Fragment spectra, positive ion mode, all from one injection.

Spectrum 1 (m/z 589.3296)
83.084; 10
97.102; 10 = C7H13+
107.086; 5 = C8H11+
111.080; 5 = C7H11O+
125.097; 32 = C8H13O+
133.089; 5
139.077; 15 = C8H11O2+
153.094; 15
157.090; 13
171.104; 33
172.106; 5
175.099; 17
189.115; 45
190.117; 5
213.116; 43
214.118; 6
227.131; 100 = C12H19O4+
228.132; 18
245.140; 14 = C12H21O5+
337.109; 5
365.202; 15
371.225; 6 = C16H35O9+
383.212; 54
384.217; 14
397.228; 31
398.233; 8
401.222; 66 = C20H33O8+
402.228; 16
415.237; 31 = C21H35O8+
416.239; 7
535.295; 13 = C29H43O9+
551.424; 6
553.308; 22 = C29H45O10+
554.314; 7
571.315; 24 = C29H47O11+
572.327; 8
Interpretation: Best ion formula, uncertain: C29H49O12+. Another ion of the same compound would help confirm this. Estimated probability 0.80. Retention time: 5.6 min.

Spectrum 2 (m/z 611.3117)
97.103; 1
125.093; 2 = C6H14NaO+
139.080; 2
157.089; 2
197.082; 3 = C10H13O4+
211.098; 5 = C11H15O4+
213.115; 1
227.132; 4
228.133; 2
261.048; 1 = C6H13O11+
267.162; 1 = C15H23O4+
285.119; 1 = C10H21O9+
337.105; 4
365.161; 2
371.225; 2 = C16H35O9+
385.193; 1
402.217; 1
403.222; 1 = C16H35O11+
423.203; 22
424.209; 2
437.219; 9
438.223; 3
608.362; 2
609.332; 4
609.375; 3
611.312; 100 = precursor
Interpretation: Best ion formula, uncertain: C29H48NaO12+. Retention time: 5.6 min.

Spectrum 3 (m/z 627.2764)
133.090; 5
183.106; 6
213.113; 15 = C11H17O4+
227.133; 19
231.058; 10 = C15H12K+
245.074; 10 = C16H14K+
249.067; 8 = C15H14KO+
263.085; 26
279.249; 6
301.103; 7
327.149; 6 = C22H24K+
337.107; 10
342.178; 6
371.220; 7 = C18H36KO5+
401.157; 8 = C17H30KO8+
415.252; 7 = C18H39O10+
439.171; 37 = C20H32KO8+
440.171; 6
453.182; 24
454.188; 8
457.183; 38 = C20H34KO9+
458.190; 9
471.191; 12 = C22H31O11+
595.447; 5
624.042; 61
624.327; 6
625.045; 8
625.325; 9
625.368; 10
627.278; 100 = precursor
Interpretation: Best ion formula, uncertain: C29H48KO12+. Another ion of the same compound would help confirm this. Estimated probability 0.67. Retention time: 5.6 min.

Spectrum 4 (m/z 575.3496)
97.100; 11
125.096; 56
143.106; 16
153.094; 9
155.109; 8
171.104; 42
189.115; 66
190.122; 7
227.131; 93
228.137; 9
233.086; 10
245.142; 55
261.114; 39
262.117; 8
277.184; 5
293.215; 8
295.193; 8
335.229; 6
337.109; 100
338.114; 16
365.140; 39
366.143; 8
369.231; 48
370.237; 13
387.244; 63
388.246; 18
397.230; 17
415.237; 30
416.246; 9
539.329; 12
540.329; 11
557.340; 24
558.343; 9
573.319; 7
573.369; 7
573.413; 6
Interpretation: Best ion formula, uncertain: C29H51O11+. This scan alone may not settle the call. Some main peaks are unassigned, so the spectrum may be mixed. Retention time: 5.7 min.

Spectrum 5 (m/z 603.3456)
97.101; 11 = C7H13+
107.087; 4 = C8H11+
125.098; 34 = C8H13O+
153.092; 18 = C9H13O2+
171.103; 26 = C9H15O3+
189.115; 42
190.119; 5
227.131; 100
228.134; 12
245.141; 10 = C12H21O5+
365.141; 7 = C15H25O10+
379.216; 11 = C21H31O6+
397.227; 60 = C21H33O7+
398.231; 18
415.238; 61 = C21H35O8+
416.242; 14
549.312; 6 = C30H45O9+
567.323; 12 = C30H47O10+
568.325; 6
585.334; 12 = C30H49O11+
586.339; 4
Interpretation: Best ion formula, uncertain: C30H51O12+. Estimated probability 0.84. Retention time: 5.8 min.

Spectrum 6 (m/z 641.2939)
149.063; 9
209.120; 4
227.065; 8
227.131; 62
228.134; 7
245.071; 15 = C16H14K+
263.085; 38
279.231; 6 = C18H31O2+
301.100; 8
319.114; 5
324.193; 5
325.192; 4
331.191; 6
335.226; 13 = C20H31O4+
337.110; 12
337.240; 4 = C20H33O4+
338.111; 5
369.198; 5
397.158; 8
415.162; 11 = C19H27O10+
415.236; 4 = C21H35O8+
440.326; 5
453.186; 93 = C21H34KO8+
454.188; 23
455.199; 7
471.199; 45 = C21H36KO9+
472.196; 9
638.335; 6
638.416; 6
639.346; 16
639.397; 7
641.295; 100 = precursor
Interpretation: Best ion formula, uncertain: C30H50KO12+. Another ion of the same compound would help confirm this. Estimated probability 0.50. Retention time: 5.8 min.

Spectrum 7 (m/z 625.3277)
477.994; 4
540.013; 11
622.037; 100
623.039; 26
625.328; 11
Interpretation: Best ion formula, uncertain: C30H50NaO12+. This scan alone may not settle the call. Some main peaks are unassigned, so the spectrum may be mixed. Retention time: 5.9 min.

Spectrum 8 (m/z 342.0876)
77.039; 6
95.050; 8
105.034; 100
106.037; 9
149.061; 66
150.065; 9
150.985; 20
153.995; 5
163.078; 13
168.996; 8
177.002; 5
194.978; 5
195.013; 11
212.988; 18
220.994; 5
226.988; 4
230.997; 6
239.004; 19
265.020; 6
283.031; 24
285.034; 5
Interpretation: Candidate ion formulas, none certain: C11H21ClN3O5S+, score 0.36. Retention time: 6.0 min.

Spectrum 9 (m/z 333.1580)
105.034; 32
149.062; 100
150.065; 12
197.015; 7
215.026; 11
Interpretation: Candidate ion formulas, none certain: C14H26N2O5P+, score 0.17. Retention time: 6.0 min.

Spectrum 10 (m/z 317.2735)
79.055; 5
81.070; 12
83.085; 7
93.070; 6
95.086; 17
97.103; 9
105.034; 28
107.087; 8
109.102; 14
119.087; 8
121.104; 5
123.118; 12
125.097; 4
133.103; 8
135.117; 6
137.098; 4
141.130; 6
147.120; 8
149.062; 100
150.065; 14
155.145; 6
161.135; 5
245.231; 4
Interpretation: Likely formula C18H36O4 ([M+H]+, ion C18H37O4+). Some main peaks are unassigned, so the spectrum may be mixed. Retention time: 6.2 min.

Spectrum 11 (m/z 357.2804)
81.070; 4 = C6H9+
83.062; 7 = C4H7N2+
84.044; 17 = C4H6NO+
101.071; 6 = C4H9N2O+
105.033; 9 = C7H5O+
129.068; 12 = C10H9+
130.051; 100 = C5H8NO3+
131.054; 7
147.078; 17 = C5H11N2O3+
163.076; 12 = C10H11O2+
228.234; 11 = C14H30NO+
296.262; 5 = C18H34NO2+
337.208; 8
355.220; 21
355.284; 4
Interpretation: [M+H]+ of C19H36N2O4; a weak lead is Gln-C14:0, CCCCCCCCCCCCCC(=O)NC(CCC(N)=O)C(=O)O or something close to it. Estimated probability 0.65. Retention time: 6.2 min.
Candidates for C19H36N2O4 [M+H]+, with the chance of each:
0.65 Gln-C14:0, CCCCCCCCCCCCCC(=O)NC(CCC(N)=O)C(=O)O
0.03 5-amino-5-oxo-4-(tetradecanoylamino)pentanoic acid, CCCCCCCCCCCCCC(=O)NC(CCC(=O)O)C(N)=O
0.32 other

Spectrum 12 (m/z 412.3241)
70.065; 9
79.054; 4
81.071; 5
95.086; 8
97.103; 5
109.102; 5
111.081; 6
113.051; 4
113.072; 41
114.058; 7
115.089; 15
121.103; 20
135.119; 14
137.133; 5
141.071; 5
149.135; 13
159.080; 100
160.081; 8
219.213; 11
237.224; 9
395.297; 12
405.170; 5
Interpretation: Neutral losses: NH3 to 395.297. By mass alone: 135.119 C10H15+, 121.103 C9H13+, 113.072 C5H9N2O+, 97.103 C7H13+, 70.065 C4H8N+. Retention time: 6.5 min.

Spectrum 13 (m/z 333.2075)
105.034; 22 = C7H5O+
149.062; 100 = C9H9O2+
150.065; 17
333.208; 6 = precursor
Interpretation: Best ion formula, uncertain: C18H30NaO4+. Another ion of the same compound would help confirm this. Estimated probability 0.75. Retention time: 6.5 min.

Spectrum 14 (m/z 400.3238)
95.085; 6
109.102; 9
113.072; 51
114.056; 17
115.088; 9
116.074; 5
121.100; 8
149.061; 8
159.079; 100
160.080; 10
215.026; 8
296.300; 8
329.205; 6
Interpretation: By mass alone: 115.088 C5H11N2O+, 114.056 C5H8NO2+, 113.072 C5H9N2O+, 109.102 C8H13+. Retention time: 6.5 min.

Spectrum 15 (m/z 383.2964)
84.046; 18 = C4H6NO+
101.072; 4 = C4H9N2O+
111.081; 5 = C7H11O+
121.101; 5 = C9H13+
129.068; 14 = C10H9+
130.052; 100 = C5H8NO3+
135.115; 6
137.133; 6 = C10H17+
147.077; 28 = C5H11N2O3+
149.132; 5 = C11H17+
219.216; 7
Interpretation: A weak lead: FA 16:1 amide of glutamine, C21H38N2O4, [M+H]+. Estimated probability 0.57. Retention time: 6.5 min.

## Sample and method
Organism: Homo sapiens
Instrument: maXis
Preparation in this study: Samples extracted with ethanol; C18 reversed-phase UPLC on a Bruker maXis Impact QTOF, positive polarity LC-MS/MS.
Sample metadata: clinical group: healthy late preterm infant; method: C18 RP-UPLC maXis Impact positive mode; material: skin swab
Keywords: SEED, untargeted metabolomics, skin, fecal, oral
